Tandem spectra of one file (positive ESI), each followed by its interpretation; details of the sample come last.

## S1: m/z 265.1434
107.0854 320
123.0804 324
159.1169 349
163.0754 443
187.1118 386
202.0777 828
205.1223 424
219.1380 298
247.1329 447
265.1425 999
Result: Likely formula C15H20O4 ([M+H]+, ion C15H21O4+). Observed at 359 s.
Assigned peaks: 265.1425 C15H21O4+ precursor; 247.1329 C15H19O3+ (loss of H2O); 219.1380 C14H19O2+ (loss of CH2O2); 205.1223 C13H17O2+ (loss of C2H4O2); 187.1118 C13H15O+ (loss of C2H6O3); 163.0754 C10H11O2+; 159.1169 C12H15+; 107.0854 C8H11+

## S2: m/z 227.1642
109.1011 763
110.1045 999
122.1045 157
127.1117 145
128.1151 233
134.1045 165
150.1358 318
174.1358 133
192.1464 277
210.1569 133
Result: Ion formula probably C13H23O3+. Much of the strong signal is not assigned to this ion. Observed at 381 s.

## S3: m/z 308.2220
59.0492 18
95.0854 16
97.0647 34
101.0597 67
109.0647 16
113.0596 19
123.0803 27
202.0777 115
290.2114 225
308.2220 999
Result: Likely formula C18H29NO3 ([M+H]+, ion C18H30NO3+). Observed at 362 s.
Assigned peaks: 308.2220 C18H30NO3+ precursor; 290.2114 C18H28NO2+ (loss of H2O); 113.0596 C6H9O2+; 109.0647 C7H9O+; 101.0597 C5H9O2+; 97.0647 C6H9O+; 95.0854 C7H11+; 59.0492 C3H7O+

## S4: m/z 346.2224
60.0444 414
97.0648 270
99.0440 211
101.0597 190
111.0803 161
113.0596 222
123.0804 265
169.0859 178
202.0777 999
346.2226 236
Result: Composition C17H32NO6+; not identified further. This ion alone may not settle the call. Observed at 361 s.
Assigned peaks: 346.2226 C17H32NO6+ precursor; 169.0859 C9H13O3+; 113.0596 C6H9O2+; 111.0803 C7H11O+; 101.0597 C5H9O2+; 99.0440 C5H7O2+; 97.0648 C6H9O+; 60.0444 C2H6NO+

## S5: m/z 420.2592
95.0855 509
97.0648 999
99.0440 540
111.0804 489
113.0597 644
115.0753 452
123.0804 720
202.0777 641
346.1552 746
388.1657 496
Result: Likely formula C20H34O8 ([M+NH4]+, ion C20H38NO8+). Observed at 372 s.
Assigned peaks: 115.0753 C6H11O2+; 113.0597 C6H9O2+; 111.0804 C7H11O+; 99.0440 C5H7O2+; 97.0648 C6H9O+; 95.0855 C7H11+

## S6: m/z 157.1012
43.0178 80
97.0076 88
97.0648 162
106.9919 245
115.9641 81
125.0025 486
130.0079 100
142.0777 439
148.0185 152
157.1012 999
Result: Composition C12H13+; not identified further. This scan alone may not settle the call. Observed at 379 s.

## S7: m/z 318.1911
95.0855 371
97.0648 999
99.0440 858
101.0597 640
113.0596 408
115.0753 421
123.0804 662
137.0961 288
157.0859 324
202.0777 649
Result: Likely formula C15H24O6 ([M+NH4]+, ion C15H28NO6+). Observed at 369 s.
Assigned peaks: 157.0859 C8H13O3+; 115.0753 C6H11O2+; 113.0596 C6H9O2+; 101.0597 C5H9O2+; 99.0440 C5H7O2+; 97.0648 C6H9O+; 95.0855 C7H11+
Structure candidates for C15H24O6 [M+NH4]+, most likely first: CC=COC1C(C2COC(C)(C)O2)OC2OC(C)(C)OC21 0.10; something else 0.90

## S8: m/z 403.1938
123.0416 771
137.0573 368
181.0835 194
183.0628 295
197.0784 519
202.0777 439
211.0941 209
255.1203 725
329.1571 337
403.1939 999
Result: Ion formula probably C17H32NaO9+. Observed at 371 s.
Assigned peaks: 403.1939 C17H32NaO9+ precursor; 329.1571 C14H26NaO7+ (loss of C3H6O2); 255.1203 C11H20NaO5+; 211.0941 C9H16NaO4+; 197.0784 C8H14NaO4+; 183.0628 C7H12NaO4+; 181.0835 C8H14NaO3+; 137.0573 C6H10NaO2+; 123.0416 C5H8NaO2+

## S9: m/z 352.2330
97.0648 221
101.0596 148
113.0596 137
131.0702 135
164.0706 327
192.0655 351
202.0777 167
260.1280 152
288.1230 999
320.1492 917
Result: Composition C16H34NO7+; not identified further. This scan alone may not settle the call. Much of the strong signal is not assigned to this ion. Observed at 385 s.

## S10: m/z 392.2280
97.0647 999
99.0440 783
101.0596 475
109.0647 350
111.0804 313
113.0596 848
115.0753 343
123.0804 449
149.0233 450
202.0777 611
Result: Likely formula C18H30O8 ([M+NH4]+, ion C18H34NO8+). Observed at 386 s.
Assigned peaks: 149.0233 C8H5O3+; 115.0753 C6H11O2+; 113.0596 C6H9O2+; 111.0804 C7H11O+; 109.0647 C7H9O+; 101.0596 C5H9O2+; 99.0440 C5H7O2+; 97.0647 C6H9O+

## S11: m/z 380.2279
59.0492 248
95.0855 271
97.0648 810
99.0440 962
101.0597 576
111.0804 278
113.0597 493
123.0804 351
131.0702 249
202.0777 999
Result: Likely formula C17H30O8 ([M+NH4]+, ion C17H34NO8+). Observed at 385 s.
Assigned peaks: 131.0702 C6H11O3+; 113.0597 C6H9O2+; 111.0804 C7H11O+; 101.0597 C5H9O2+; 99.0440 C5H7O2+; 97.0648 C6H9O+; 95.0855 C7H11+; 59.0492 C3H7O+

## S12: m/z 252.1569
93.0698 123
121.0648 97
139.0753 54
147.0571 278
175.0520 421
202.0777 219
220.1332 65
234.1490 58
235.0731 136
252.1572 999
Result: Composition C12H23NNaO3+; not identified further. This ion alone may not settle the call. Observed at 366 s.

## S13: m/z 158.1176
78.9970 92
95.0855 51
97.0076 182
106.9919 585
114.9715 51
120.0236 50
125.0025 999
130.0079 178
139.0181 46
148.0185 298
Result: Ion formula probably C8H16NO2+. This spectrum alone may not be enough to confirm it. Much of the strong signal is not assigned to this ion. Observed at 368 s.

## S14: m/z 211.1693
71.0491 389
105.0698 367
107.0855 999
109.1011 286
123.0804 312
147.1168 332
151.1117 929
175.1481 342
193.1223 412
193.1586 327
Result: Mass differences fit H2O to 193.1586, 2 H2O to 175.1481. By mass alone: 151.1117 C10H15O+, 109.1011 C8H13+, 107.0855 C8H11+, 71.0491 C4H7O+. Observed at 357 s.

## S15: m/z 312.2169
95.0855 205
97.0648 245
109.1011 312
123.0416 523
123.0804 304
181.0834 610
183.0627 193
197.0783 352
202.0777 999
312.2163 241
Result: Ion formula probably C17H30NO4+. Observed at 385 s.
Assigned peaks: 312.2163 C17H30NO4+ precursor; 109.1011 C8H13+; 97.0648 C6H9O+; 95.0855 C7H11+

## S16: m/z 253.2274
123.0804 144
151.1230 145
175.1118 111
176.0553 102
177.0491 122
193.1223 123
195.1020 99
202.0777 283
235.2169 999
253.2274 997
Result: Ion formula probably C15H29N2O+. Observed at 363 s.
Assigned peaks: 253.2274 C15H29N2O+ precursor; 235.2169 C15H27N2+ (loss of H2O); 151.1230 C9H15N2+

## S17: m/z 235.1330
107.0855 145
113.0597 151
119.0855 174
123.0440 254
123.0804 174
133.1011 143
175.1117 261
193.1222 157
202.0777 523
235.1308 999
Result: Mass differences fit C2H2O to 193.1222, C2H4O2 to 175.1117. By mass alone: 133.1011 C10H13+, 123.0440 C7H7O2+, 119.0855 C9H11+, 113.0597 C6H9O2+, 107.0855 C8H11+. Observed at 382 s.

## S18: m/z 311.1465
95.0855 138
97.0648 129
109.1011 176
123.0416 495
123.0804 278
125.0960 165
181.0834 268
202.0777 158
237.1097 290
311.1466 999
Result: Ion formula probably C14H24NaO6+. Observed at 373 s.
Assigned peaks: 311.1466 C14H24NaO6+ precursor; 237.1097 C11H18NaO4+ (loss of C3H6O2); 181.0834 C8H14NaO3+; 123.0416 C5H8NaO2+; 109.1011 C8H13+; 97.0648 C6H9O+; 95.0855 C7H11+

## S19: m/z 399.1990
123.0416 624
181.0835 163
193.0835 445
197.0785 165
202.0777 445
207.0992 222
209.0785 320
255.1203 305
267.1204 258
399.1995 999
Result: Likely formula C18H32O8 ([M+Na]+, ion C18H32NaO8+). Observed at 386 s.
Assigned peaks: 399.1995 C18H32NaO8+ precursor; 267.1204 C12H20NaO5+; 255.1203 C11H20NaO5+; 209.0785 C9H14NaO4+; 207.0992 C10H16NaO3+; 197.0785 C8H14NaO4+; 193.0835 C9H14NaO3+; 181.0835 C8H14NaO3+; 123.0416 C5H8NaO2+

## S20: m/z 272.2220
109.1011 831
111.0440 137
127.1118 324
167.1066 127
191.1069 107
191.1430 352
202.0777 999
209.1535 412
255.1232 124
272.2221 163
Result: Ion formula probably C15H30NO3+. Observed at 381 s.
Assigned peaks: 272.2221 C15H30NO3+ precursor; 209.1535 C13H21O2+ (loss of C2H9NO); 191.1430 C13H19O+ (loss of C2H11NO2); 127.1118 C8H15O+; 111.0440 C6H7O2+; 109.1011 C8H13+

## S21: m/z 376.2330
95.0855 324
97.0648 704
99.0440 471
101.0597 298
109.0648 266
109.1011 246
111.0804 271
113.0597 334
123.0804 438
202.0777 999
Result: Likely formula C18H30O7 ([M+NH4]+, ion C18H34NO7+). Observed at 369 s.
Assigned peaks: 113.0597 C6H9O2+; 111.0804 C7H11O+; 109.1011 C8H13+; 109.0648 C7H9O+; 101.0597 C5H9O2+; 99.0440 C5H7O2+; 97.0648 C6H9O+; 95.0855 C7H11+

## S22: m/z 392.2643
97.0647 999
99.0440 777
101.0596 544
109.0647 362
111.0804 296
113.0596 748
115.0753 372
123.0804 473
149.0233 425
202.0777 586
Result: Ion formula probably C19H38NO7+. Observed at 384 s.
Assigned peaks: 149.0233 C8H5O3+; 115.0753 C6H11O2+; 113.0596 C6H9O2+; 111.0804 C7H11O+; 109.0647 C7H9O+; 101.0596 C5H9O2+; 99.0440 C5H7O2+; 97.0647 C6H9O+

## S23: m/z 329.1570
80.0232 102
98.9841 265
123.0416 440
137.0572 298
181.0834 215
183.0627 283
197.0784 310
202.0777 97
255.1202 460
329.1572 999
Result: Likely formula C14H26O7 ([M+Na]+, ion C14H26NaO7+). Observed at 389 s.
Assigned peaks: 329.1572 C14H26NaO7+ precursor; 255.1202 C11H20NaO5+ (loss of C3H6O2); 197.0784 C8H14NaO4+; 183.0627 C7H12NaO4+; 181.0834 C8H14NaO3+; 137.0572 C6H10NaO2+; 123.0416 C5H8NaO2+

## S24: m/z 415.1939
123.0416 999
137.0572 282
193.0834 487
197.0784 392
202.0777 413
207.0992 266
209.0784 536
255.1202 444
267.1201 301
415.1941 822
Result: Likely formula C18H32O9 ([M+Na]+, ion C18H32NaO9+). Observed at 364 s.
Assigned peaks: 415.1941 C18H32NaO9+ precursor; 267.1201 C12H20NaO5+; 255.1202 C11H20NaO5+; 209.0784 C9H14NaO4+; 207.0992 C10H16NaO3+; 197.0784 C8H14NaO4+; 193.0834 C9H14NaO3+; 137.0572 C6H10NaO2+; 123.0416 C5H8NaO2+

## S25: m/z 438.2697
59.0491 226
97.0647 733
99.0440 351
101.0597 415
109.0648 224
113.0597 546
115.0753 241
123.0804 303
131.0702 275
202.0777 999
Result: Likely formula C20H36O9 ([M+NH4]+, ion C20H40NO9+). Observed at 360 s.
Assigned peaks: 131.0702 C6H11O3+; 115.0753 C6H11O2+; 113.0597 C6H9O2+; 109.0648 C7H9O+; 101.0597 C5H9O2+; 99.0440 C5H7O2+; 97.0647 C6H9O+; 59.0491 C3H7O+

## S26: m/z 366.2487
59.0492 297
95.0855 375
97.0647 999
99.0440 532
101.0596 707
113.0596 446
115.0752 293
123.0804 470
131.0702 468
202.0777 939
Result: Likely formula C17H32O7 ([M+NH4]+, ion C17H36NO7+). Observed at 378 s.
Assigned peaks: 131.0702 C6H11O3+; 115.0752 C6H11O2+; 113.0596 C6H9O2+; 101.0596 C5H9O2+; 99.0440 C5H7O2+; 97.0647 C6H9O+; 95.0855 C7H11+; 59.0492 C3H7O+

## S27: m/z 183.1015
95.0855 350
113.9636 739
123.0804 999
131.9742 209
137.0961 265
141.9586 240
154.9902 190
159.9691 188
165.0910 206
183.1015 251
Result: Likely formula C10H14O3 ([M+H]+, ion C10H15O3+). Observed at 382 s.
Assigned peaks: 183.1015 C10H15O3+ precursor; 165.0910 C10H13O2+ (loss of H2O); 95.0855 C7H11+ (loss of C3H4O3)

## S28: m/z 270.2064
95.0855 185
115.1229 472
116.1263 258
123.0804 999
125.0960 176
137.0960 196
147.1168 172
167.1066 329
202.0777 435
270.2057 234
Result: Ion formula probably C15H28NO3+. Observed at 357 s.
Assigned peaks: 270.2057 C15H28NO3+ precursor; 167.1066 C10H15O2+; 147.1168 C11H15+; 95.0855 C7H11+

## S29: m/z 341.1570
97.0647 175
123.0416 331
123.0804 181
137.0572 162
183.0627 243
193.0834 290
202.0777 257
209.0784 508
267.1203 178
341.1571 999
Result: Likely formula C15H26O7 ([M+Na]+, ion C15H26NaO7+). Observed at 364 s.
Assigned peaks: 341.1571 C15H26NaO7+ precursor; 267.1203 C12H20NaO5+ (loss of C3H6O2); 209.0784 C9H14NaO4+; 193.0834 C9H14NaO3+; 183.0627 C7H12NaO4+; 137.0572 C6H10NaO2+; 123.0416 C5H8NaO2+; 97.0647 C6H9O+

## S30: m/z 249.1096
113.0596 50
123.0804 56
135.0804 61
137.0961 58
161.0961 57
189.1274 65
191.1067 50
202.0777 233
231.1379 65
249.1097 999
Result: Likely formula C12H18O4 ([M+Na]+, ion C12H18NaO4+). This ion alone may not settle the call. Observed at 371 s.
Assigned peaks: 249.1097 C12H18NaO4+ precursor; 191.1067 C12H15O2+ (loss of H3NaO2); 161.0961 C11H13O+ (loss of CH5NaO3); 135.0804 C9H11O+; 113.0596 C6H9O2+

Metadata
Source given for the study: environmental samples
Method: laboratory 19
Material: algae extract
Extract: PPL solid-phase extraction
Study: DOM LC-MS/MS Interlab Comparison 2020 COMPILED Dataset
